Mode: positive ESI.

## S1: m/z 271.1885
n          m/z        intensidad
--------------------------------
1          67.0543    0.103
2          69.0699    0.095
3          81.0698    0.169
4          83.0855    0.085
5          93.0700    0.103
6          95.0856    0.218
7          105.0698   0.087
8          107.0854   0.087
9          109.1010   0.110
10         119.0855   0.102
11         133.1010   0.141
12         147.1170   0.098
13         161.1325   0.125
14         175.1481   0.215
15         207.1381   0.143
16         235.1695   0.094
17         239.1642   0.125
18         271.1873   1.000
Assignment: Low-mass fragments fit 109.1010 C8H13+, 107.0854 C8H11+, 95.0856 C7H11+, 83.0855 C6H11+, 81.0698 C6H9+, 69.0699 C5H9+, 67.0543 C5H7+. tR 3.4 min.

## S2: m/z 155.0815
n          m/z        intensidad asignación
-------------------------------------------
1          57.0337    0.068      C3H5O+ (loss of C4H6N2O)
2          57.0701    0.025      C4H9+ (loss of C3H2N2O2)
3          67.0543    0.053      C5H7+ (loss of C2H4N2O2)
4          70.0651    0.213      C4H8N+ (loss of C3H3NO2)
5          71.0492    0.025      C4H7O+ (loss of C3H4N2O)
6          72.9371    0.121
7          82.0651    0.064      C5H8N+ (loss of C2H3NO2)
8          85.0645    0.026      C5H9O+ (loss of C2H2N2O)
9          90.9476    0.032
10         95.0856    0.038
11         98.0601    0.057      C5H8NO+ (loss of C2H3NO)
12         99.0917    0.042      C5H11N2+ (loss of C2O2)
13         109.1010   0.071
14         113.9636   0.172
15         127.0864   0.146      C6H11N2O+ (loss of CO)
16         127.1116   0.037
17         131.9741   0.089
18         155.0815   1.000      C7H11N2O2+ precursor
Assignment: Likely Cyclo-prolylglycine, O=C1NCC(=O)N2CCCC12 or a close isomer (C7H10N2O2, [M+H]+). (p = 0.72). tR 3.2 min.
Structure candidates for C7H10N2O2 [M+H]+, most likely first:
- Cyclo-prolylglycine, O=C1NCC(=O)N2CCCC12, p=0.72
- something else, p=0.28

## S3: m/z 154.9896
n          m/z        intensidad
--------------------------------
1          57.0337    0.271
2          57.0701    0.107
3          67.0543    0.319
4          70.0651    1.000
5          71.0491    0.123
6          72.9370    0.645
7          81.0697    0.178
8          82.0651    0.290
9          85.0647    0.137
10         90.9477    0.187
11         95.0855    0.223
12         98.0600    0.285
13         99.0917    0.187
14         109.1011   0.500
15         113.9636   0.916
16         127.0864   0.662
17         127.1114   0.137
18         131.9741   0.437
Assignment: Reads as iron adduct ion (FeC4H7N2O+). (p = 0.95). tR 3.2 min.

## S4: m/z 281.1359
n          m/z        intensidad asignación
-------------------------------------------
1          81.0698    0.049      C6H9+
2          93.0700    0.031      C7H9+ (loss of C6H13NaO5)
3          95.0858    0.052      C7H11+ (loss of C6H11NaO5)
4          97.0650    0.032      C6H9O+ (loss of C7H13NaO4)
5          105.0699   0.031      C8H9+ (loss of C5H13NaO5)
6          107.0855   0.036      C8H11+ (loss of C5H11NaO5)
7          109.1010   0.039      C8H13+ (loss of C5H9NaO5)
8          119.0853   0.031      C9H11+ (loss of C4H11NaO5)
9          165.0905   0.030      C10H13O2+ (loss of C3H9NaO3)
10         209.1154   0.037      C10H18NaO3+ (loss of C3H4O2)
11         220.0613   0.073
12         221.0633   0.100
13         221.1159   0.034
14         221.1537   0.031
15         249.0648   0.075
16         249.1481   0.044
17         263.1640   0.071
18         281.1360   1.000      C13H22NaO5+ precursor
Assignment: Ion formula probably C13H22NaO5+. Another ion of the same compound would help confirm this. (p = 0.73). tR 3.3 min.

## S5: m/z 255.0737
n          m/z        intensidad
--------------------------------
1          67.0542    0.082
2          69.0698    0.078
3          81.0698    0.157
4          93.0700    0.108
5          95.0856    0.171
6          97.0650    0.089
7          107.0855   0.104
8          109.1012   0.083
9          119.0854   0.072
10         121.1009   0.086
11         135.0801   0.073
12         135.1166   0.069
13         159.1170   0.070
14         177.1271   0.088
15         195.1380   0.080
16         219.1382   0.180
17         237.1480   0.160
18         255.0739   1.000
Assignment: The ion is C12H12N2NaO3+. Another ion of the same compound would help confirm this. tR 3.2 min.

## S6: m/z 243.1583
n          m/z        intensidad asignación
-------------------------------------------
1          69.0697    0.307      C5H9+ (loss of C8H14O4)
2          81.0696    0.583      C6H9+ (loss of C7H14O4)
3          91.0540    0.317      C7H7+ (loss of C6H16O4)
4          93.0697    0.311      C7H9+ (loss of C6H14O4)
5          95.0853    0.826      C7H11+ (loss of C6H12O4)
6          105.0696   0.655      C8H9+ (loss of C5H14O4)
7          119.0851   0.400      C9H11+ (loss of C4H12O4)
8          123.0800   0.384      C8H11O+ (loss of C5H12O3)
9          133.1007   0.473      C10H13+ (loss of C3H10O4)
10         147.1165   0.378      C11H15+ (loss of C2H8O4)
11         161.1320   0.975      C12H17+ (loss of CH6O4)
12         165.1270   0.345      C11H17O+ (loss of C2H6O3)
13         179.0696   0.493
14         179.1424   0.684      C12H19O+ (loss of CH2O2 + H2O)
15         189.1266   0.397      C13H17O+ (loss of 3 H2O)
16         193.1216   0.386      C12H17O2+ (loss of CH6O2)
17         207.1372   0.333      C13H19O2+ (loss of 2 H2O)
18         243.1581   1.000      C13H23O4+ precursor
Assignment: C13H23O4+; most likely C13H22O4 as [M+H]+. No structure assigned. Likely class: Fatty Acyls. (p = 0.92). tR 3.2 min.

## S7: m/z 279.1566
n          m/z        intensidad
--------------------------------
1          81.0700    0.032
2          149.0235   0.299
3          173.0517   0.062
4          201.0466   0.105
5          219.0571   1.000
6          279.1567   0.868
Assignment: Ion formula probably C14H24NaO4+. A better scan would help confirm this. tR 3.4 min.

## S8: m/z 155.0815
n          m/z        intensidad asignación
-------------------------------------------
1          57.0337    0.023      C3H5O+ (loss of C4H6N2O)
2          57.0701    0.054      C4H9+ (loss of C3H2N2O2)
3          67.0543    0.037      C5H7+ (loss of C2H4N2O2)
4          70.0651    0.232      C4H8N+ (loss of C3H3NO2)
5          71.0491    0.037      C4H7O+ (loss of C3H4N2O)
6          72.9371    0.127
7          82.0651    0.070      C5H8N+ (loss of C2H3NO2)
8          85.0648    0.058      C5H9O+ (loss of C2H2N2O)
9          90.9478    0.040
10         95.0856    0.030
11         98.0601    0.062      C5H8NO+ (loss of C2H3NO)
12         99.0917    0.044      C5H11N2+ (loss of C2O2)
13         109.1011   0.048
14         113.9636   0.177
15         127.0864   0.151      C6H11N2O+ (loss of CO)
16         127.1116   0.116
17         131.9741   0.094
18         155.0816   1.000      C7H11N2O2+ precursor
Assignment: Likely Cyclo-prolylglycine, O=C1NCC(=O)N2CCCC12 or a close isomer (C7H10N2O2, [M+H]+). Likely class: Carboxylic acids and derivatives. (p = 0.72). tR 3.3 min.
Structure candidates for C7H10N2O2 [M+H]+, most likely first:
- Cyclo-prolylglycine, O=C1NCC(=O)N2CCCC12, p=0.72
- something else, p=0.28

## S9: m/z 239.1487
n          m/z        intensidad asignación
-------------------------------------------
1          59.0493    0.137      C3H7O+ (loss of C7H16O5)
2          81.0697    0.117      C6H9+ (loss of C4H14O6)
3          89.0596    1.000      C4H9O2+ (loss of C6H14O4)
4          91.0542    0.065      C7H7+ (loss of C3H16O6)
5          93.0699    0.077      C7H9+ (loss of C3H14O6)
6          95.0492    0.080      C6H7O+ (loss of C4H16O5)
7          95.0855    0.083      C7H11+ (loss of C3H12O6)
8          105.0334   0.333      C7H5O+ (loss of C3H18O5)
9          105.0696   0.077      C8H9+ (loss of C2H14O6)
10         119.0854   0.081      C9H11+ (loss of CH12O6)
11         121.1010   0.070      C9H13+ (loss of CH10O6)
12         123.0801   0.073      C8H11O+ (loss of C2H12O5)
13         133.0857   0.322      C6H13O3+ (loss of C4H10O3)
14         133.1006   0.076
15         163.0751   0.240
16         179.1064   0.107
17         207.1013   0.092
18         221.1533   0.118
Assignment: Tentatively pentaethylene glycol, OCCOCCOCCOCCOCCO (C10H22O6, [M+H]+). A better scan would help confirm this. (p = 0.52). tR 3.1 min.
Structure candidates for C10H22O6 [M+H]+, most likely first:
- pentaethylene glycol, OCCOCCOCCOCCOCCO, p=0.52
- something else, p=0.48

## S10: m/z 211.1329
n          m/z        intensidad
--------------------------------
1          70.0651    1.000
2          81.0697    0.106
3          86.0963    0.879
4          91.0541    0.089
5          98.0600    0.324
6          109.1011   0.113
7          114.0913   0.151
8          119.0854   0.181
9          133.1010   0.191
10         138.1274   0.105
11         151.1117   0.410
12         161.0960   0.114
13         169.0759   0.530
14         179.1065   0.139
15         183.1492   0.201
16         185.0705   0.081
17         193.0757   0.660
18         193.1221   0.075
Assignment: Precursor loses CH4O to 179.1065, C2H4O2 to 151.1117. Low-mass fragments fit 151.1117 C10H15O+, 138.1274 C9H16N+, 133.1010 C10H13+, 119.0854 C9H11+, 109.1011 C8H13+, 91.0541 C7H7+, 86.0963 C5H12N+, 81.0697 C6H9+. tR 3.3 min.

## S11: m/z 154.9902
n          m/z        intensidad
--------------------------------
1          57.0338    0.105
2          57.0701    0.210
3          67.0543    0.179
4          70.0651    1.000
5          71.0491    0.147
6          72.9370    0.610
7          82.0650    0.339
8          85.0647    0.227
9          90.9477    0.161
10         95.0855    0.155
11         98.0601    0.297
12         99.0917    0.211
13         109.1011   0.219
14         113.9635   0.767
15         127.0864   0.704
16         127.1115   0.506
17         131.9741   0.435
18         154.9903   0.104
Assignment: Reads as iron adduct ion (FeC4H7N2O+). (p = 0.95). tR 3.3 min.

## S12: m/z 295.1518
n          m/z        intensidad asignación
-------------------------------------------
1          57.0702    0.029      C4H9+
2          67.0543    0.022      C5H7+
3          69.0700    0.020      C5H9+
4          79.0543    0.016      C6H7+
5          81.0698    0.029      C6H9+
6          93.0701    0.020      C7H9+
7          95.0855    0.032      C7H11+
8          97.0650    0.015      C6H9O+ (loss of C8H15NaO4)
9          107.0854   0.021      C8H11+ (loss of C6H13NaO5)
10         109.1013   0.021      C8H13+ (loss of C6H11NaO5)
11         119.0854   0.015      C9H11+ (loss of C5H13NaO5)
12         121.1013   0.018      C9H13+ (loss of C5H11NaO5)
13         133.1012   0.016      C10H13+ (loss of C4H11NaO5)
14         217.0414   0.066
15         219.0568   0.026
16         277.1800   0.019
17         277.2165   0.029
18         295.1525   1.000      C14H24NaO5+ precursor
Assignment: Ion formula probably C14H24NaO5+. (p = 0.76). tR 3.3 min.

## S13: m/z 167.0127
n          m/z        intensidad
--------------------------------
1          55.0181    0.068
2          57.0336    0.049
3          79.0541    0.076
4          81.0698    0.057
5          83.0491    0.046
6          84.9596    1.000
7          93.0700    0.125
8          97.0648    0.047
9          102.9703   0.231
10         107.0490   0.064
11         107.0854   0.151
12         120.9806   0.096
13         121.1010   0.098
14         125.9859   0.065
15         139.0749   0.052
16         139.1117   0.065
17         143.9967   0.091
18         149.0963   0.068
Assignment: Reads as calcium adduct ion (CaC5H7N2O2+). (p = 0.54). tR 3.2 min.

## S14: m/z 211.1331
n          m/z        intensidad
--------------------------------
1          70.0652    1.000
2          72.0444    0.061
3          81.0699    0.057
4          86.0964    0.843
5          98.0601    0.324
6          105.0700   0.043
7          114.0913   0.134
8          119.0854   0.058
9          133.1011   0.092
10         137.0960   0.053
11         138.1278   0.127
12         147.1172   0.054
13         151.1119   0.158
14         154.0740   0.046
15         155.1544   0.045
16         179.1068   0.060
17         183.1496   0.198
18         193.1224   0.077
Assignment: Precursor loses C2H4O2 to 151.1119. Low-mass fragments fit 151.1119 C10H15O+, 147.1172 C11H15+, 138.1278 C9H16N+, 137.0960 C9H13O+, 133.1011 C10H13+, 119.0854 C9H11+, 86.0964 C5H12N+, 81.0699 C6H9+. tR 3.1 min.

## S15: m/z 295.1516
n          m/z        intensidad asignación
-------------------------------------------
1          57.0702    0.023      C4H9+
2          67.0543    0.028      C5H7+
3          69.0697    0.017      C5H9+
4          81.0697    0.032      C6H9+
5          91.0542    0.016      C7H7+
6          93.0698    0.021      C7H9+
7          95.0854    0.025      C7H11+
8          105.0698   0.018      C8H9+ (loss of C6H15NaO5)
9          107.0855   0.017      C8H11+ (loss of C6H13NaO5)
10         111.0804   0.025      C7H11O+ (loss of C7H13NaO4)
11         119.0854   0.019      C9H11+ (loss of C5H13NaO5)
12         121.1010   0.017      C9H13+ (loss of C5H11NaO5)
13         199.0306   0.018
14         217.0411   0.106
15         219.0567   0.052
16         277.1805   0.016
17         277.2163   0.029
18         295.1518   1.000      C14H24NaO5+ precursor
Assignment: C14H24NaO5+; most likely C14H24O5 as [M+Na]+. No structure assigned. (p = 0.70). tR 3.2 min.

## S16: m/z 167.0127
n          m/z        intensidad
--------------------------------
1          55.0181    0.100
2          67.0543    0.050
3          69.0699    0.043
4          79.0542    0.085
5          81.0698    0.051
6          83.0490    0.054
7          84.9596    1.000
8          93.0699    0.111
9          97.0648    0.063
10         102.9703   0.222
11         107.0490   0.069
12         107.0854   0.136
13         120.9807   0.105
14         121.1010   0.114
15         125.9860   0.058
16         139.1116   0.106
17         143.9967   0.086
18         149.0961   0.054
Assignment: Reads as calcium adduct ion (CaC5H7N2O2+). (p = 0.54). tR 3.3 min.

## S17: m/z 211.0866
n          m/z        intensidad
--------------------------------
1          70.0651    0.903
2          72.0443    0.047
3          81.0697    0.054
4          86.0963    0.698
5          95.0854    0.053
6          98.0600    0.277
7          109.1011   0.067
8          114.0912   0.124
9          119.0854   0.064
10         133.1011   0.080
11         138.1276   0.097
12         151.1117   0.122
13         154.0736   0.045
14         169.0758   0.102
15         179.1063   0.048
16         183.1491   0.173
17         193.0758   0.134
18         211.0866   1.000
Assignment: C13H11N2O+; most likely C13H10N2O as [M+H]+. No structure assigned. tR 3.3 min.

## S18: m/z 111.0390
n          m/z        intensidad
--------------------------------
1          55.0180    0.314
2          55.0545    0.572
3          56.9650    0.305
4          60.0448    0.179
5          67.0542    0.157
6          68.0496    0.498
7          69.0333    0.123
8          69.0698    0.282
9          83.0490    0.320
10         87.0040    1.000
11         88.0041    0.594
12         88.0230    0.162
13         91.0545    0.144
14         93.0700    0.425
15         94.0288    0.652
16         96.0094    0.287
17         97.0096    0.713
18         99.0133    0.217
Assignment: Low-mass fragments fit 60.0448 C2H6NO+. tR 3.4 min.

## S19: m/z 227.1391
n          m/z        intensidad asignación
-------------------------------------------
1          81.0699    0.142      C6H9+ (loss of C5H10N2O3)
2          86.0600    0.329      C4H8NO+ (loss of C7H11NO2)
3          86.0964    0.611      C5H12N+ (loss of C6H7NO3)
4          93.0700    0.157      C7H9+ (loss of C4H10N2O3)
5          95.0855    0.131      C7H11+ (loss of C4H8N2O3)
6          97.0649    0.122      C6H9O+ (loss of C5H10N2O2)
7          107.0855   0.164      C8H11+ (loss of C3H8N2O3)
8          114.0549   0.153      C5H8NO2+ (loss of C6H11NO)
9          121.1011   0.212      C9H13+ (loss of C2H6N2O3)
10         133.1011   0.214      C10H13+ (loss of CH6N2O3)
11         139.1117   0.204      C9H15O+ (loss of C2H4N2O2)
12         149.0962   0.154      C10H13O+ (loss of CH6N2O2)
13         167.1067   0.750      C10H15O2+ (loss of CH4N2O)
14         173.1325   0.152
15         191.1427   0.123
16         195.1014   0.142
17         209.1537   0.273
18         227.1395   1.000      C11H19N2O3+ precursor
Assignment: [M+H]+ of C11H18N2O3; a weak lead is cyclo(L-Leu-L-4-Hyp), CC(C)CC1NC(=O)C2CC(O)CN2C1=O or something close to it. (p = 0.51). tR 3.3 min.

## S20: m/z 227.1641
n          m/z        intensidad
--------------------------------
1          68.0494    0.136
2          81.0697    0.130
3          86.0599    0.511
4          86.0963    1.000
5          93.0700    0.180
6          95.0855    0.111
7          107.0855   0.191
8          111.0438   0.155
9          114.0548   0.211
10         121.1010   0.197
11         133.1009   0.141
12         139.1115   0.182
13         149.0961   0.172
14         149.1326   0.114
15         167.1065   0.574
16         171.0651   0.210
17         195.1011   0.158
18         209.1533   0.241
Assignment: Precursor loses H2O to 209.1533. Low-mass fragments fit 149.1326 C11H17+, 121.1010 C9H13+, 107.0855 C8H11+, 95.0855 C7H11+, 93.0700 C7H9+, 81.0697 C6H9+. tR 3.3 min.

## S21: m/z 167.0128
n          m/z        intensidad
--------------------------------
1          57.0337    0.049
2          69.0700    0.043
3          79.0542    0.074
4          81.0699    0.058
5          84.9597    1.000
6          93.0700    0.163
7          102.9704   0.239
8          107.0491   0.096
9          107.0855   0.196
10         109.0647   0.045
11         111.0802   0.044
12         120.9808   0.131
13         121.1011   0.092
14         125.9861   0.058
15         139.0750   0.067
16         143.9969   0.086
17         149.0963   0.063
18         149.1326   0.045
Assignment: Reads as calcium adduct ion (CaC5H7N2O2+). (p = 0.54). tR 3.1 min.

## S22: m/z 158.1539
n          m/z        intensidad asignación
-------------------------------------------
1          57.0701    0.105      C4H9+ (loss of C5H11NO)
2          78.9970    0.012
3          97.0076    0.088
4          102.0914   0.305      C5H12NO+ (loss of C4H8)
5          106.9919   0.059
6          116.1068   0.013      C6H14NO+ (loss of C3H6)
7          120.0234   0.011
8          125.0024   0.160
9          148.0186   0.022
10         158.1540   1.000      C9H20NO+ precursor
Assignment: C9H20NO+; most likely C9H19NO as [M+H]+. No structure assigned. (p = 0.83). tR 3.4 min.

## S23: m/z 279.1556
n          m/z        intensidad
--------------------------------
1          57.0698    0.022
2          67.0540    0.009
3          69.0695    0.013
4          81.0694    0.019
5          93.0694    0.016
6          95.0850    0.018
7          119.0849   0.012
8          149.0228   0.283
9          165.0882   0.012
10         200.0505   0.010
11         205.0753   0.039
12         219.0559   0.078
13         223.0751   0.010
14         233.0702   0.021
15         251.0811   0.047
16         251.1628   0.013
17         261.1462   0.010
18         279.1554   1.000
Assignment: Ion formula probably C14H24NaO4+. A better scan would help confirm this. tR 3.2 min.

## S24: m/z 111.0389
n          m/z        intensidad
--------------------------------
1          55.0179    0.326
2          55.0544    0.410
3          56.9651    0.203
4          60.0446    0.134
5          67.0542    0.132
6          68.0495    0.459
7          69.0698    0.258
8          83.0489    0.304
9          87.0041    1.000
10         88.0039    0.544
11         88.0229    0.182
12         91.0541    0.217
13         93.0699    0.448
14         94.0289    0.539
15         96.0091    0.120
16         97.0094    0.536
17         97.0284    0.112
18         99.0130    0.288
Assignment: Low-mass fragments fit 60.0446 C2H6NO+. tR 3.3 min.

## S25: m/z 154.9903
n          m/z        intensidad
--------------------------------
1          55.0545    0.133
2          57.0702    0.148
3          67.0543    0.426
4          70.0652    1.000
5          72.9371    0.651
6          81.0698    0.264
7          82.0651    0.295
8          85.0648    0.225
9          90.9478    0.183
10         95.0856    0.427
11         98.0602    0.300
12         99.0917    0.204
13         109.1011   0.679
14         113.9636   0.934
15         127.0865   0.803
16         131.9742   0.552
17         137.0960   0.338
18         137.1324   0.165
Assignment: Reads as iron adduct ion (FeC4H7N2O+). (p = 0.95). tR 3.1 min.

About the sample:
Organism: Labrenzia alba
Instrument: Q Exactive Plus
Preparation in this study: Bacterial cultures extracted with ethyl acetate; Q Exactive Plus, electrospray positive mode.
Sample metadata: method: Q Exactive Plus, positive ESI; material: bacterial culture extract from marine coral isolate; extract: ethyl acetate
Project: 18 Bacterial Strains 03092020
Tags: marine, bacteria
Accession: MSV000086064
